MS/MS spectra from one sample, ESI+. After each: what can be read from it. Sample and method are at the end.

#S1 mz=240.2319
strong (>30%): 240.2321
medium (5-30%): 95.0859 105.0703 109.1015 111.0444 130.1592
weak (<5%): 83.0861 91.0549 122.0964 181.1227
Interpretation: Ion C15H30NO+, likely [M+H]+ of C15H29NO; structure open. Estimated probability 0.74. Retention 515 s.
Peak assignments: m/z 83.0861 C6H11+ | m/z 91.0549 C7H7+ | m/z 95.0859 C7H11+ | m/z 105.0703 C8H9+ | m/z 109.1015 C8H13+ | m/z 122.0964 C8H12N+ | m/z 130.1592 C8H20N+ | m/z 240.2321 precursor

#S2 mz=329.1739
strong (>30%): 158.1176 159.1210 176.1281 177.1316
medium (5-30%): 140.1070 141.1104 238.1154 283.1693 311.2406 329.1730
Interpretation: Best ion formula, uncertain: C20H25O4+. A better scan would help confirm this. Some main peaks are unassigned, so the spectrum may be mixed. Retention 530 s.

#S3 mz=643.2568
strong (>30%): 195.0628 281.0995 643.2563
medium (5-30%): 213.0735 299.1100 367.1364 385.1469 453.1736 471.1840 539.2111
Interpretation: [M+Na]+ of C28H44O15, probably CC(O)CC(=O)OC(C)CC(=O)OC(C)CC(=O)OC(C)CC(=O)OC(C)CC(=O)OC(C)CC(=O)OC(C)CC(=O)O. Likely class: Carboxylic acids and derivatives. Estimated probability 0.79. Retention 522 s.
Structure candidates for C28H44O15 [M+Na]+, most likely first: CC(O)CC(=O)OC(C)CC(=O)OC(C)CC(=O)OC(C)CC(=O)OC(C)CC(=O)OC(C)CC(=O)OC(C)CC(=O)O, p=0.79 | none of these, p=0.21
Peak assignments: m/z 195.0628 C8H12NaO4+ | m/z 213.0735 C8H14NaO5+ | m/z 281.0995 C12H18NaO6+ | m/z 299.1100 C12H20NaO7+ | m/z 367.1364 C16H24NaO8+ | m/z 385.1469 C16H26NaO9+ | m/z 453.1736 C20H30NaO10+ | m/z 471.1840 C20H32NaO11+ | m/z 643.2563 precursor

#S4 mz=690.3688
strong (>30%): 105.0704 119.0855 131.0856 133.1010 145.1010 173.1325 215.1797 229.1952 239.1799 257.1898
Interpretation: Best ion formula, uncertain: C33H56NO14+. Retention 565 s.
Peak assignments: m/z 105.0704 C8H9+ | m/z 119.0855 C9H11+ | m/z 131.0856 C10H11+ | m/z 133.1010 C10H13+ | m/z 145.1010 C11H13+ | m/z 173.1325 C13H17+ | m/z 215.1797 C16H23+ | m/z 229.1952 C17H25+ | m/z 239.1799 C18H23+ | m/z 257.1898 C18H25O+

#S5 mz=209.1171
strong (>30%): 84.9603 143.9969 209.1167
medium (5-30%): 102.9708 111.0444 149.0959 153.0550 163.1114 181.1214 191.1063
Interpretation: The ion is C12H17O3+. Estimated probability 0.99. Retention 548 s.
Peak assignments: m/z 111.0444 C6H7O2+ (C6H10O lost) | m/z 149.0959 C10H13O+ (C2H4O2 lost) | m/z 153.0550 C8H9O3+ (C4H8 lost) | m/z 163.1114 C11H15O+ (CH2O2 lost) | m/z 191.1063 C12H15O2+ (H2O lost) | m/z 209.1167 precursor

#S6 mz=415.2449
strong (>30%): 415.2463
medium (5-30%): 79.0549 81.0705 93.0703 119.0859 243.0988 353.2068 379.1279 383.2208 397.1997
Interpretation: Ion C23H36NaO5+, likely [M+Na]+ of C23H36O5; structure open. Estimated probability 0.76. Retention 540 s.
Peak assignments: m/z 79.0549 C6H7+ | m/z 81.0705 C6H9+ | m/z 93.0703 C7H9+ | m/z 119.0859 C9H11+ | m/z 243.0988 C13H16NaO3+ | m/z 383.2208 C22H32NaO4+ (CH4O lost) | m/z 415.2463 precursor

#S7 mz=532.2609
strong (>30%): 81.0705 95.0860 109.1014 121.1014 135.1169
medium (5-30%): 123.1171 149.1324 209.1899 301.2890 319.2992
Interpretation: Small ions: 149.1324 C11H17+, 135.1169 C10H15+, 123.1171 C9H15+, 121.1014 C9H13+, 109.1014 C8H13+, 95.0860 C7H11+, 81.0705 C6H9+. Retention 513 s.

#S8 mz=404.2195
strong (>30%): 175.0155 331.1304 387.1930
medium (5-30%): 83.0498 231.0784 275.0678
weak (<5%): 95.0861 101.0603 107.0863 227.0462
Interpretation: Reads as metal adduct ion. Estimated probability 0.57. Retention 570 s.

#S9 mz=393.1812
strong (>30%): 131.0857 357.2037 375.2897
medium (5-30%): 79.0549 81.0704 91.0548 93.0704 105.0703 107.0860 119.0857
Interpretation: Small ions: 131.0857 C10H11+, 119.0857 C9H11+, 107.0860 C8H11+, 105.0703 C8H9+, 93.0704 C7H9+, 91.0548 C7H7+, 81.0704 C6H9+, 79.0549 C6H7+. Retention 565 s.

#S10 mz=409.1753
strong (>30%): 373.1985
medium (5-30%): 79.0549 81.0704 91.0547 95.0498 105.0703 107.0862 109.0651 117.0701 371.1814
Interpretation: Mass differences fit HCl to 373.1985. Small ions: 117.0701 C9H9+, 109.0651 C7H9O+, 107.0862 C8H11+, 105.0703 C8H9+, 95.0498 C6H7O+, 91.0547 C7H7+, 81.0704 C6H9+, 79.0549 C6H7+. Retention 558 s.

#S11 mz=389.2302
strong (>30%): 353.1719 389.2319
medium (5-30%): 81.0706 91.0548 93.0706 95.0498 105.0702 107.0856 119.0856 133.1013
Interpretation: Small ions: 133.1013 C10H13+, 119.0856 C9H11+, 107.0856 C8H11+, 105.0702 C8H9+, 95.0498 C6H7O+, 91.0548 C7H7+, 81.0706 C6H9+. Retention 559 s.

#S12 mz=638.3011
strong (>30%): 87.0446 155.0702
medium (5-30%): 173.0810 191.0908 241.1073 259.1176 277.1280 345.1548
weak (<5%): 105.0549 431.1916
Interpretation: [M+NH4]+ of C28H44O15, probably CC(O)CC(=O)OC(C)CC(=O)OC(C)CC(=O)OC(C)CC(=O)OC(C)CC(=O)OC(C)CC(=O)OC(C)CC(=O)O. Likely class: Carboxylic acids and derivatives. Estimated probability 0.75. Retention 524 s.
Structure candidates for C28H44O15 [M+NH4]+, most likely first: CC(O)CC(=O)OC(C)CC(=O)OC(C)CC(=O)OC(C)CC(=O)OC(C)CC(=O)OC(C)CC(=O)OC(C)CC(=O)O, p=0.75 | none of these, p=0.25
Peak assignments: m/z 87.0446 C4H7O2+ | m/z 105.0549 C4H9O3+ | m/z 155.0702 C8H11O3+ | m/z 173.0810 C8H13O4+ | m/z 191.0908 C8H15O5+ | m/z 241.1073 C12H17O5+ | m/z 259.1176 C12H19O6+ | m/z 277.1280 C12H21O7+ | m/z 345.1548 C16H25O8+

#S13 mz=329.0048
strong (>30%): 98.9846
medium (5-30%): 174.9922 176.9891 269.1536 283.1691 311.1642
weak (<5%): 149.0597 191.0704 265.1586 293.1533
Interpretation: Ranked ion formulas (unconfirmed): C12H10O9P+ 0.29. Retention 554 s.

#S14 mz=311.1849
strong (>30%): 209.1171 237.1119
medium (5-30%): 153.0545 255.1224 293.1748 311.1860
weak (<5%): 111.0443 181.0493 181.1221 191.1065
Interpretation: Ion C17H27O5+, likely [M+H]+ of C17H26O5; structure open. Estimated probability 0.83. Retention 548 s.
Peak assignments: m/z 111.0443 C6H7O2+ | m/z 153.0545 C8H9O3+ | m/z 181.0493 C9H9O4+ | m/z 191.1065 C12H15O2+ | m/z 209.1171 C12H17O3+ | m/z 237.1119 C13H17O4+ (C4H10O lost) | m/z 255.1224 C13H19O5+ (C4H8 lost) | m/z 293.1748 C17H25O4+ (H2O lost) | m/z 311.1860 precursor

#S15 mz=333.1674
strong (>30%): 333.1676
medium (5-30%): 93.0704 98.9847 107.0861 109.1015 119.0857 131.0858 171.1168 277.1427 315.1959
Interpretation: Best ion formula, uncertain: C17H26NaO5+. Estimated probability 0.58. Retention 558 s.
Peak assignments: m/z 93.0704 C7H9+ | m/z 107.0861 C8H11+ | m/z 109.1015 C8H13+ | m/z 119.0857 C9H11+ | m/z 131.0858 C10H11+ | m/z 171.1168 C13H15+ | m/z 333.1676 precursor

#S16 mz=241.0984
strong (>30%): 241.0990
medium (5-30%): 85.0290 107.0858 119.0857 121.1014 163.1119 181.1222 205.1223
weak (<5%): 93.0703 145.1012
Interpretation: Mass differences fit HCl to 205.1223. Small ions: 163.1119 C11H15O+, 145.1012 C11H13+, 121.1014 C9H13+, 119.0857 C9H11+, 107.0858 C8H11+, 93.0703 C7H9+, 85.0290 C4H5O2+. Ranked ion formulas (unconfirmed): C12H18O3P+ 0.42; C13H18ClO2+ 0.24. Retention 520 s.

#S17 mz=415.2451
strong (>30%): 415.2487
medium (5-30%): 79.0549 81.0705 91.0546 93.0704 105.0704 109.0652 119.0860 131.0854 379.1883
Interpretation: Small ions: 131.0854 C10H11+, 119.0860 C9H11+, 109.0652 C7H9O+, 105.0704 C8H9+, 93.0704 C7H9+, 91.0546 C7H7+, 81.0705 C6H9+, 79.0549 C6H7+. Retention 571 s.

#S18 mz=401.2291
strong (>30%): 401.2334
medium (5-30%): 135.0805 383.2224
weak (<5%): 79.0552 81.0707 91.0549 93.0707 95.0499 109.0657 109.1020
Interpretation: Small ions: 135.0805 C9H11O+, 91.0549 C7H7+. Retention 519 s.

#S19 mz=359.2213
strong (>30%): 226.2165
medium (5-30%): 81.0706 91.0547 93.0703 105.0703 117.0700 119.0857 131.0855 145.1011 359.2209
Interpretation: The ion is C22H31O4+. Estimated probability 1.00. Retention 547 s.
Peak assignments: m/z 81.0706 C6H9+ | m/z 91.0547 C7H7+ | m/z 93.0703 C7H9+ | m/z 105.0703 C8H9+ | m/z 117.0700 C9H9+ | m/z 119.0857 C9H11+ | m/z 131.0855 C10H11+ | m/z 145.1011 C11H13+ | m/z 359.2209 precursor

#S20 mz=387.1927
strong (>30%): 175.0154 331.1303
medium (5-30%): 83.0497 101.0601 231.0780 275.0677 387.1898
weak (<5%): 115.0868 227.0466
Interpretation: Best ion formula, uncertain: C21H27N2O5+. Estimated probability 0.75. Retention 568 s.
Peak assignments: m/z 83.0497 C5H7O+ | m/z 101.0601 C5H9O2+ | m/z 331.1303 C17H19N2O5+ (C4H8 lost) | m/z 387.1898 precursor

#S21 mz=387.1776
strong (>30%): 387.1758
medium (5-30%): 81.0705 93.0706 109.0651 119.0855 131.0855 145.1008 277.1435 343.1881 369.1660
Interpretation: Mass differences fit CO2 to 343.1881. Small ions: 145.1008 C11H13+, 131.0855 C10H11+, 119.0855 C9H11+, 109.0651 C7H9O+, 81.0705 C6H9+. Retention 517 s.

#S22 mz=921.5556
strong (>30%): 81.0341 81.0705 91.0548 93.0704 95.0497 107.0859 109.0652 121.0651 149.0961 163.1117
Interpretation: Best ion formula, uncertain: C50H81O15+. Estimated probability 0.55. Retention 531 s.
Peak assignments: m/z 81.0341 C5H5O+ | m/z 81.0705 C6H9+ | m/z 91.0548 C7H7+ | m/z 93.0704 C7H9+ | m/z 95.0497 C6H7O+ | m/z 107.0859 C8H11+ | m/z 109.0652 C7H9O+ | m/z 121.0651 C8H9O+ | m/z 149.0961 C10H13O+ | m/z 163.1117 C11H15O+

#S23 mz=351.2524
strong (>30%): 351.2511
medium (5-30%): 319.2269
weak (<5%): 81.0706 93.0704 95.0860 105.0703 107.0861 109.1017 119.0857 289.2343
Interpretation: Mass differences fit CH4O to 319.2269. Ranked ion formulas (unconfirmed): C21H35O4+ 0.83. Assuming C21H35O4+: fragments: 319.2269 C20H31O3+, 119.0857 C9H11+, 109.1017 C8H13+, 107.0861 C8H11+, 105.0703 C8H9+, 95.0860 C7H11+, 93.0704 C7H9+, 81.0706 C6H9+. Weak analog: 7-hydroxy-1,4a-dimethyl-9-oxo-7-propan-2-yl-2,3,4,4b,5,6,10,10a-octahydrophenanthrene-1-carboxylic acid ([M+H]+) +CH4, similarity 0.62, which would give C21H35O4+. Retention 528 s.

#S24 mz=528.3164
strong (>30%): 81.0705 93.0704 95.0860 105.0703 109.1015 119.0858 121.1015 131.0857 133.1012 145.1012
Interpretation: Best ion formula, uncertain: C27H46NO9+. Estimated probability 0.60. Retention 577 s.
Peak assignments: m/z 81.0705 C6H9+ | m/z 93.0704 C7H9+ | m/z 95.0860 C7H11+ | m/z 105.0703 C8H9+ | m/z 109.1015 C8H13+ | m/z 119.0858 C9H11+ | m/z 121.1015 C9H13+ | m/z 131.0857 C10H11+ | m/z 133.1012 C10H13+ | m/z 145.1012 C11H13+

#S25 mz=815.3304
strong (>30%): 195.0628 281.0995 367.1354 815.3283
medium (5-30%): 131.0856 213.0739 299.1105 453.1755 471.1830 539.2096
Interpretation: [M+Na]+ of C36H56O19, probably CC(O)CC(=O)OC(C)CC(=O)OC(C)CC(=O)OC(C)CC(=O)OC(C)CC(=O)OC(C)CC(=O)OC(C)CC(=O)OC(C)CC(=O)OC(C)CC(=O)O. Likely class: Carboxylic acids and derivatives. Estimated probability 0.77. Retention 576 s.
Structure candidates for C36H56O19 [M+Na]+, most likely first: CC(O)CC(=O)OC(C)CC(=O)OC(C)CC(=O)OC(C)CC(=O)OC(C)CC(=O)OC(C)CC(=O)OC(C)CC(=O)OC(C)CC(=O)OC(C)CC(=O)O, p=0.77 | none of these, p=0.23
Peak assignments: m/z 131.0856 C10H11+ | m/z 195.0628 C8H12NaO4+ | m/z 213.0739 C8H14NaO5+ | m/z 281.0995 C12H18NaO6+ | m/z 299.1105 C12H20NaO7+ | m/z 453.1755 C22H29O10+ | m/z 471.1830 C20H32NaO11+ | m/z 539.2096 C24H36NaO12+ | m/z 815.3283 precursor

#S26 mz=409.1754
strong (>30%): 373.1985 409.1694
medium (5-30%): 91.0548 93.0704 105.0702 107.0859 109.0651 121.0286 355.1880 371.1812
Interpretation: Best ion formula, uncertain: C20H31ClNaO5+. Estimated probability 0.65. Retention 534 s.
Peak assignments: m/z 91.0548 C7H7+ | m/z 93.0704 C7H9+ | m/z 105.0702 C8H9+ | m/z 107.0859 C8H11+ | m/z 109.0651 C7H9O+ | m/z 121.0286 C7H5O2+ | m/z 373.1985 C20H30NaO5+ (HCl lost)

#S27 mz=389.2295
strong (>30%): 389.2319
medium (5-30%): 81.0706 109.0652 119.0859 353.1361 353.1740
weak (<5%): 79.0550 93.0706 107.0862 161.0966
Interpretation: Best ion formula, uncertain: C21H34NaO5+. This ion alone may not settle the call. Estimated probability 0.82. Retention 535 s.
Peak assignments: m/z 79.0550 C6H7+ | m/z 81.0706 C6H9+ | m/z 93.0706 C7H9+ | m/z 107.0862 C8H11+ | m/z 109.0652 C7H9O+ | m/z 119.0859 C9H11+ | m/z 161.0966 C11H13O+ | m/z 389.2319 precursor

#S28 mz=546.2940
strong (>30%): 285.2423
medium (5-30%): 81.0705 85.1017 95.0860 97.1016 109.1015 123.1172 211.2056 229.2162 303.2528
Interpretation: A weak lead: SQMG 14:0, C23H44O11S, [M+NH4]+. Estimated probability 0.67. Retention 573 s.
Peak assignments: m/z 81.0705 C6H9+ | m/z 85.1017 C6H13+ | m/z 95.0860 C7H11+ | m/z 97.1016 C7H13+ | m/z 109.1015 C8H13+ | m/z 123.1172 C9H15+ | m/z 211.2056 C14H27O+ | m/z 229.2162 C14H29O2+ | m/z 285.2423 C17H33O3+ | m/z 303.2528 C17H35O4+

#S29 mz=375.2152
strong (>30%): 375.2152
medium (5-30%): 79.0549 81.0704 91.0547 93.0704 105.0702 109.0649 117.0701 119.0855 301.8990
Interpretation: The ion is C22H31O5+. Estimated probability 1.00. Retention 529 s.
Peak assignments: m/z 79.0549 C6H7+ | m/z 81.0704 C6H9+ | m/z 91.0547 C7H7+ | m/z 93.0704 C7H9+ | m/z 105.0702 C8H9+ | m/z 109.0649 C7H9O+ | m/z 117.0701 C9H9+ | m/z 119.0855 C9H11+ | m/z 375.2152 precursor

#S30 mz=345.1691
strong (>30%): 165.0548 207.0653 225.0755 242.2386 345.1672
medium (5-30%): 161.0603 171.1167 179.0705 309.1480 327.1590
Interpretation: Mass differences fit H2O to 327.1590, 2 H2O to 309.1480. Small ions: 171.1167 C13H15+. Retention 524 s.

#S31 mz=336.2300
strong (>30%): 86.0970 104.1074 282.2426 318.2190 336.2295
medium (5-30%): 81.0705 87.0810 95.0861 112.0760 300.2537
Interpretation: Mass differences fit H2O to 318.2190, HCl to 300.2537. Small ions: 112.0760 C6H10NO+, 104.1074 C5H14NO+, 95.0861 C7H11+, 87.0810 C5H11O+, 86.0970 C5H12N+, 81.0705 C6H9+. Retention 515 s.

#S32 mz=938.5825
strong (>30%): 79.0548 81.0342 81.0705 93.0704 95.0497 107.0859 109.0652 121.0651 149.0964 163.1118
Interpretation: Ion C50H84NO15+, likely [M+NH4]+ of C50H80O15; structure open. Estimated probability 0.82. Retention 531 s.
Peak assignments: m/z 79.0548 C6H7+ | m/z 81.0342 C5H5O+ | m/z 81.0705 C6H9+ | m/z 93.0704 C7H9+ | m/z 95.0497 C6H7O+ | m/z 107.0859 C8H11+ | m/z 109.0652 C7H9O+ | m/z 121.0651 C8H9O+ | m/z 149.0964 C10H13O+ | m/z 163.1118 C11H15O+

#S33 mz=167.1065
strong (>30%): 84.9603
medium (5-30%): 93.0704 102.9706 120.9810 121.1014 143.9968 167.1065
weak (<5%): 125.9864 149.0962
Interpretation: Best ion formula, uncertain: C10H15O2+. Some main peaks are unassigned, so the spectrum may be mixed. Retention 563 s.

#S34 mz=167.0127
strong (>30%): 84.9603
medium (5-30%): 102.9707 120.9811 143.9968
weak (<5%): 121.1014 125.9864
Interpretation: Reads as inorganic or metal-containing ion. Estimated probability 0.80. Retention 559 s.

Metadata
Source given for the study: environmental samples
Acquired on: Q Exactive
Extract: PPL solid-phase extraction
Method: positive mode
Material: seawater dissolved organic matter
Title: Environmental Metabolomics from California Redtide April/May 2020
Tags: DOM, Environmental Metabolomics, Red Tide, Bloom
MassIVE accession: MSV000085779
